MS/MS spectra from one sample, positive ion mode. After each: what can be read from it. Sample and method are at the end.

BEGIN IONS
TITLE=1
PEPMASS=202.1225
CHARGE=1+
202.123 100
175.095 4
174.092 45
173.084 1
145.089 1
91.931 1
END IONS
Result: [M+H]+ of C13H15NO; best candidate, uncertain: 6-ethoxy-2,4-dimethylquinoline, CCOc1ccc2nc(C)cc(C)c2c1. tR 16.3 min.
Fragment ions: 174.092: C11H12NO+ (loss of C2H4) | 202.123: C13H16NO+ precursor
Possible structures for C13H15NO [M+H]+ (probability): 6-ethoxy-2,4-dimethylquinoline, CCOc1ccc2nc(C)cc(C)c2c1, p=66% | none of these, p=34%

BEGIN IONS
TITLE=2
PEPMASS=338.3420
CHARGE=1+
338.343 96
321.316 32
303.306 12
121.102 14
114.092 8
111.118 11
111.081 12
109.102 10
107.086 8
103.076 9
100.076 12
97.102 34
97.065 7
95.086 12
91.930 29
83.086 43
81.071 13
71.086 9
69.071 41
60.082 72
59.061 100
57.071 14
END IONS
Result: Likely formula C22H43NO ([M+H]+, ion C22H44NO+). tR 16.4 min.
Fragment ions: 57.071: C4H9+ | 60.082: C3H10N+ | 69.071: C5H9+ | 71.086: C5H11+ | 81.071: C6H9+ | 83.086: C6H11+ | 95.086: C7H11+ | 97.065: C6H9O+ | 97.102: C7H13+ | 100.076: C5H10NO+ | 107.086: C8H11+ | 109.102: C8H13+ | 111.081: C7H11O+ | 111.118: C8H15+ | 114.092: C6H12NO+ | 121.102: C9H13+ | 303.306: C22H39+ (loss of H2O + NH3) | 321.316: C22H41O+ (loss of NH3) | 338.343: C22H44NO+ precursor

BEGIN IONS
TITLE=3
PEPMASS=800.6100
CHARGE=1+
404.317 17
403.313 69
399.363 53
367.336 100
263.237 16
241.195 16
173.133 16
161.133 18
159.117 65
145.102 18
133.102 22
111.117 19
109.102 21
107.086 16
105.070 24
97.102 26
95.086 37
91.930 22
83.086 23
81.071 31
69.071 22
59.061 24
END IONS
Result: By mass alone: 145.102 C11H13+, 133.102 C10H13+, 111.117 C8H15+, 109.102 C8H13+, 107.086 C8H11+, 105.070 C8H9+, 97.102 C7H13+, 95.086 C7H11+, 83.086 C6H11+, 81.071 C6H9+, 69.071 C5H9+, 59.061 C2H7N2+. tR 16.4 min.

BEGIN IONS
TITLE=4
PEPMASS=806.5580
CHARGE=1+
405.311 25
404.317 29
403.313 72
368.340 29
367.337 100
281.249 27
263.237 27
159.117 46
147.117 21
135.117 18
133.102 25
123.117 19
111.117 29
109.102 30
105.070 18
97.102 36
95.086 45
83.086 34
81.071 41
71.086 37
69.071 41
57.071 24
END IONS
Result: By mass alone: 147.117 C11H15+, 135.117 C10H15+, 133.102 C10H13+, 111.117 C8H15+, 109.102 C8H13+, 105.070 C8H9+, 97.102 C7H13+, 95.086 C7H11+, 83.086 C6H11+, 81.071 C6H9+, 71.086 C5H11+, 69.071 C5H9+, 57.071 C4H9+. tR 16.5 min.

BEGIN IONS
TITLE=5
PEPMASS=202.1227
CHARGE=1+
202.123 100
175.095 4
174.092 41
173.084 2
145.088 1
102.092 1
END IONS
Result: [M+H]+ of C13H15NO; best candidate, uncertain: 6-ethoxy-2,4-dimethylquinoline, CCOc1ccc2nc(C)cc(C)c2c1. tR 16.5 min.
Fragment ions: 174.092: C11H12NO+ (loss of C2H4) | 202.123: C13H16NO+ precursor
Possible structures for C13H15NO [M+H]+ (probability): 6-ethoxy-2,4-dimethylquinoline, CCOc1ccc2nc(C)cc(C)c2c1, p=66% | none of these, p=34%

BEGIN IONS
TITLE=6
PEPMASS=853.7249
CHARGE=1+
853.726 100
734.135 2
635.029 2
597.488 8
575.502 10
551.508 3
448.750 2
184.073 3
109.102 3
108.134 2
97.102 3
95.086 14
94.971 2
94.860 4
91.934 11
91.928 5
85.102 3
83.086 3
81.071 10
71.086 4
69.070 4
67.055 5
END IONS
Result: Ion formula probably C53H98NaO6+. tR 16.6 min.
Fragment ions: 67.055: C5H7+ | 69.070: C5H9+ | 71.086: C5H11+ | 81.071: C6H9+ | 83.086: C6H11+ | 85.102: C6H13+ | 95.086: C7H11+ | 97.102: C7H13+ | 109.102: C8H13+ | 597.488: C37H66NaO4+ | 853.726: C53H98NaO6+ precursor

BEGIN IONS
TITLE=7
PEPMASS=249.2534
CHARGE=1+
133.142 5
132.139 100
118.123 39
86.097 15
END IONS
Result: By mass alone: 132.139 C7H18NO+, 118.123 C6H16NO+. tR 16.7 min.

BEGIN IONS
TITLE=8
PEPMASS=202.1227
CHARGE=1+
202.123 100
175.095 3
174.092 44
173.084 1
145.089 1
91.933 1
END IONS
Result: [M+H]+ of C13H15NO; best candidate, uncertain: 6-ethoxy-2,4-dimethylquinoline, CCOc1ccc2nc(C)cc(C)c2c1. tR 16.7 min.
Fragment ions: 174.092: C11H12NO+ (loss of C2H4) | 202.123: C13H16NO+ precursor
Possible structures for C13H15NO [M+H]+ (probability): 6-ethoxy-2,4-dimethylquinoline, CCOc1ccc2nc(C)cc(C)c2c1, p=66% | none of these, p=34%

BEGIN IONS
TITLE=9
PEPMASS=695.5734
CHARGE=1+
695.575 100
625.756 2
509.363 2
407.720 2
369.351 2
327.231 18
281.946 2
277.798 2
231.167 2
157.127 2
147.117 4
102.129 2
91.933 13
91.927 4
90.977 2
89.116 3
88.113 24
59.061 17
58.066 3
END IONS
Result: Composition C47H76NaO2+; not identified further. This scan alone may not settle the call. tR 16.7 min.

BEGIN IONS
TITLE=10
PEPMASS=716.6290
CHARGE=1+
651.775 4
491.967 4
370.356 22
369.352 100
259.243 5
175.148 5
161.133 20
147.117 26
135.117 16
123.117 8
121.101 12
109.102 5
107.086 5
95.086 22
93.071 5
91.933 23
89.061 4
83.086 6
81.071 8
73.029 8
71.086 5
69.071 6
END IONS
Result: A weak lead: CE 22:5, C49H78O2, [M+NH4]+. tR 16.8 min.
Fragment ions: 69.071: C5H9+ | 71.086: C5H11+ | 73.029: C3H5O2+ | 81.071: C6H9+ | 83.086: C6H11+ | 93.071: C7H9+ | 95.086: C7H11+ | 107.086: C8H11+ | 109.102: C8H13+ | 121.101: C9H13+ | 123.117: C9H15+ | 135.117: C10H15+ | 147.117: C11H15+ | 161.133: C12H17+ | 175.148: C13H19+ | 259.243: C19H31+ | 369.352: C27H45+

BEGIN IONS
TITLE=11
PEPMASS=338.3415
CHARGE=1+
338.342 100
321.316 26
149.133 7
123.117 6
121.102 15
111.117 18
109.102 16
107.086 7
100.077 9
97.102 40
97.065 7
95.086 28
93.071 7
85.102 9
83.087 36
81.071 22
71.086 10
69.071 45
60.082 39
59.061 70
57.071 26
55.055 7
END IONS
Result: Likely formula C22H43NO ([M+H]+, ion C22H44NO+). tR 16.8 min.
Fragment ions: 55.055: C4H7+ | 57.071: C4H9+ | 60.082: C3H10N+ | 69.071: C5H9+ | 71.086: C5H11+ | 81.071: C6H9+ | 83.087: C6H11+ | 85.102: C6H13+ | 93.071: C7H9+ | 95.086: C7H11+ | 97.065: C6H9O+ | 97.102: C7H13+ | 100.077: C5H10NO+ | 107.086: C8H11+ | 109.102: C8H13+ | 111.117: C8H15+ | 121.102: C9H13+ | 123.117: C9H15+ | 149.133: C11H17+ | 321.316: C22H41O+ (loss of NH3) | 338.342: C22H44NO+ precursor

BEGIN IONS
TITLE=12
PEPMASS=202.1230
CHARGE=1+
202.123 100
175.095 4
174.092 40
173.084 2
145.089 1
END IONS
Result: [M+H]+ of C13H15NO; best candidate, uncertain: 6-ethoxy-2,4-dimethylquinoline, CCOc1ccc2nc(C)cc(C)c2c1. tR 16.8 min.
Fragment ions: 174.092: C11H12NO+ (loss of C2H4) | 202.123: C13H16NO+ precursor
Possible structures for C13H15NO [M+H]+ (probability): 6-ethoxy-2,4-dimethylquinoline, CCOc1ccc2nc(C)cc(C)c2c1, p=67% | none of these, p=33%

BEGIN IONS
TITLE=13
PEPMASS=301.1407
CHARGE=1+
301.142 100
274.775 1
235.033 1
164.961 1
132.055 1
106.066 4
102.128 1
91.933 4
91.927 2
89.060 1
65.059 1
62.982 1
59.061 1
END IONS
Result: By mass alone: 106.066 C7H8N+, 102.128 C6H16N+, 89.060 C4H9O2+, 59.061 C2H7N2+. Possible markers: 89.060 (polyethylene glycol unit). tR 16.8 min.

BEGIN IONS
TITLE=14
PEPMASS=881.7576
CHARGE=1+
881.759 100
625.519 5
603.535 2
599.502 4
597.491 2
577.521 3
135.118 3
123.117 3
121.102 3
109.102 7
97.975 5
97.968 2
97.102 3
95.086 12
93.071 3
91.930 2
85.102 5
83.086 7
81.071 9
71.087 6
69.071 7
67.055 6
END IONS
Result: Likely formula C55H102O6 ([M+Na]+, ion C55H102NaO6+). tR 16.9 min.
Fragment ions: 67.055: C5H7+ | 69.071: C5H9+ | 71.087: C5H11+ | 81.071: C6H9+ | 83.086: C6H11+ | 85.102: C6H13+ | 93.071: C7H9+ | 95.086: C7H11+ | 97.102: C7H13+ | 109.102: C8H13+ | 121.102: C9H13+ | 123.117: C9H15+ | 135.118: C10H15+ | 597.491: C37H66NaO4+ | 625.519: C39H70NaO4+ | 881.759: C55H102NaO6+ precursor

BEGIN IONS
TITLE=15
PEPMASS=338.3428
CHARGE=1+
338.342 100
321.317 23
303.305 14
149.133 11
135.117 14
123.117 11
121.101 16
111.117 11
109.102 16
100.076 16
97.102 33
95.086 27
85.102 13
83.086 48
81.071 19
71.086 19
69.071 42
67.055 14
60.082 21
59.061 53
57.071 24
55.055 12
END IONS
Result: Likely formula C22H43NO ([M+H]+, ion C22H44NO+). tR 17.0 min.
Fragment ions: 55.055: C4H7+ | 57.071: C4H9+ | 60.082: C3H10N+ | 67.055: C5H7+ | 69.071: C5H9+ | 71.086: C5H11+ | 81.071: C6H9+ | 83.086: C6H11+ | 85.102: C6H13+ | 95.086: C7H11+ | 97.102: C7H13+ | 100.076: C5H10NO+ | 109.102: C8H13+ | 111.117: C8H15+ | 121.101: C9H13+ | 123.117: C9H15+ | 135.117: C10H15+ | 149.133: C11H17+ | 303.305: C22H39+ (loss of H2O + NH3) | 321.317: C22H41O+ (loss of NH3) | 338.342: C22H44NO+ precursor

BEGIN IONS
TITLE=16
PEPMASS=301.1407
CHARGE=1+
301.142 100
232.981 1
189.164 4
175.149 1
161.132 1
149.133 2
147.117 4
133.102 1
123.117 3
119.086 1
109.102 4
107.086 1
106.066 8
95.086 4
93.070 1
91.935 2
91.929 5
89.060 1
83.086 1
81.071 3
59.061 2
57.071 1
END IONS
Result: Ion formula probably C16H22NaO4+. This scan alone may not settle the call. tR 17.0 min.
Fragment ions: 57.071: C4H9+ | 81.071: C6H9+ | 83.086: C6H11+ | 93.070: C7H9+ | 95.086: C7H11+ | 107.086: C8H11+ | 109.102: C8H13+ | 119.086: C9H11+ | 123.117: C9H15+ | 133.102: C10H13+ | 147.117: C11H15+ | 149.133: C11H17+ | 161.132: C12H17+ | 175.149: C13H19+ | 189.164: C14H21+ | 301.142: C16H22NaO4+ precursor

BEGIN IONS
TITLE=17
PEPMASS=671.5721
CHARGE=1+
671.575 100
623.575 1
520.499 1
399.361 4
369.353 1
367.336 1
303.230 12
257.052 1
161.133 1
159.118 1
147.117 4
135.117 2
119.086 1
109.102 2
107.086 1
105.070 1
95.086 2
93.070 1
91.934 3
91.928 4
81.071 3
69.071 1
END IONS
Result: A weak lead: CE 18:2, C45H76O2, [M+Na]+. tR 17.1 min.
Fragment ions: 69.071: C5H9+ | 81.071: C6H9+ | 93.070: C7H9+ | 95.086: C7H11+ | 105.070: C8H9+ | 107.086: C8H11+ | 109.102: C8H13+ | 119.086: C9H11+ | 135.117: C10H15+ | 147.117: C11H15+ | 159.118: C12H15+ | 161.133: C12H17+ | 303.230: C18H32NaO2+ | 671.575: C45H76NaO2+ precursor

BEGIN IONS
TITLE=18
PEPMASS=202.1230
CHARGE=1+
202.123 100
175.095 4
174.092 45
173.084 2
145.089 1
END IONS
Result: [M+H]+ of C13H15NO; best candidate, uncertain: 6-ethoxy-2,4-dimethylquinoline, CCOc1ccc2nc(C)cc(C)c2c1. Likely class: Quinolines and derivatives. tR 17.1 min.
Fragment ions: 174.092: C11H12NO+ (loss of C2H4) | 202.123: C13H16NO+ precursor
Possible structures for C13H15NO [M+H]+ (probability): 6-ethoxy-2,4-dimethylquinoline, CCOc1ccc2nc(C)cc(C)c2c1, p=67% | none of these, p=33%

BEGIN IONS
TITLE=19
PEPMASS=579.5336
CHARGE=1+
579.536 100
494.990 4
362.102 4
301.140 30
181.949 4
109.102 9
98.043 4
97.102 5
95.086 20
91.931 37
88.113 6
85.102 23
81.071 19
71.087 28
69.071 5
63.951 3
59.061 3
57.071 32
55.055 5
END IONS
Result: Ion formula probably C37H71O4+. tR 17.1 min.
Fragment ions: 55.055: C4H7+ | 57.071: C4H9+ | 69.071: C5H9+ | 71.087: C5H11+ | 81.071: C6H9+ | 85.102: C6H13+ | 95.086: C7H11+ | 97.102: C7H13+ | 109.102: C8H13+ | 579.536: C37H71O4+ precursor

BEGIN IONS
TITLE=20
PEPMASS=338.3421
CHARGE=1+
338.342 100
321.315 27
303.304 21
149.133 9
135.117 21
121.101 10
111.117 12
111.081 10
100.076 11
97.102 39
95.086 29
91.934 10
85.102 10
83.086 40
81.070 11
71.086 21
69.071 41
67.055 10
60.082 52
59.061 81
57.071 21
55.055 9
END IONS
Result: Likely formula C22H43NO ([M+H]+, ion C22H44NO+). tR 17.1 min.
Fragment ions: 55.055: C4H7+ | 57.071: C4H9+ | 60.082: C3H10N+ | 67.055: C5H7+ | 69.071: C5H9+ | 71.086: C5H11+ | 81.070: C6H9+ | 83.086: C6H11+ | 85.102: C6H13+ | 95.086: C7H11+ | 97.102: C7H13+ | 100.076: C5H10NO+ | 111.081: C7H11O+ | 111.117: C8H15+ | 121.101: C9H13+ | 135.117: C10H15+ | 149.133: C11H17+ | 303.304: C22H39+ (loss of H2O + NH3) | 321.315: C22H41O+ (loss of NH3) | 338.342: C22H44NO+ precursor

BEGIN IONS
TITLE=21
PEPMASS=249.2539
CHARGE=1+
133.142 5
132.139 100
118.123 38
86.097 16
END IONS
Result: By mass alone: 132.139 C7H18NO+, 118.123 C6H16NO+. tR 17.2 min.

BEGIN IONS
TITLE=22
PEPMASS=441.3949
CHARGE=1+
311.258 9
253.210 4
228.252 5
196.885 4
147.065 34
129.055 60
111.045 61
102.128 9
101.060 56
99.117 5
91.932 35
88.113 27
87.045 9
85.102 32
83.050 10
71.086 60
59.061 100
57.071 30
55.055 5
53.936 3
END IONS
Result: Likely formula C27H52O4 ([M+H]+, ion C27H53O4+). tR 17.2 min.
Fragment ions: 55.055: C4H7+ | 57.071: C4H9+ | 71.086: C5H11+ | 83.050: C5H7O+ | 85.102: C6H13+ | 87.045: C4H7O2+ | 99.117: C7H15+ | 101.060: C5H9O2+ | 111.045: C6H7O2+ | 129.055: C6H9O3+ | 147.065: C6H11O4+ | 311.258: C19H35O3+
Possible structures for C27H52O4 [M+H]+ (probability): CCCCCCCCCCCCCOC(=O)CCCCC(=O)OCCCCCCCC (in silico), p=14% | none of these, p=86%

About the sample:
Source: Homo sapiens
Acquired on: Q-Exactive
Preparation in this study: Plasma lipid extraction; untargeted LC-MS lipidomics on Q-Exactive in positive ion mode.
Material: plasma
Clinical group: early-stage lung cancer
Method: positive mode LC-MS, Q-Exactive
Data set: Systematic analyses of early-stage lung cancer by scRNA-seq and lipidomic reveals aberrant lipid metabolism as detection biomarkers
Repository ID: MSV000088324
